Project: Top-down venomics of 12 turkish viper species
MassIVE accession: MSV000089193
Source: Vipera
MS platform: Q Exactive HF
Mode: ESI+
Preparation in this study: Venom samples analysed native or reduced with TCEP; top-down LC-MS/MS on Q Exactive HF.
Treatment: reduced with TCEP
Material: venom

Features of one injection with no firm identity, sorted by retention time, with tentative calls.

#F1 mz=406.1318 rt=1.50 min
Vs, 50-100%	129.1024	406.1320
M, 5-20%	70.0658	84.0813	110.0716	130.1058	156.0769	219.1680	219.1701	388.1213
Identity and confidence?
Ion formula C14H25NNaO11+; adduct and structure open. A better scan would help confirm this.

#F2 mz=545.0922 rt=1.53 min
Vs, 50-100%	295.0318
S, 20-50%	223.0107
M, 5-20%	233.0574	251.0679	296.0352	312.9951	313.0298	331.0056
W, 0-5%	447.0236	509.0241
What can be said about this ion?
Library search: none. Tentative formulas, best first: C17H27N2O14P2+ (90% of fragment height).

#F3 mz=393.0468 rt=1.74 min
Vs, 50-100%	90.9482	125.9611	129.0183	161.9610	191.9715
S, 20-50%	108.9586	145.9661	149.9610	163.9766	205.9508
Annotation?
Reads as inorganic or metal-containing ion.
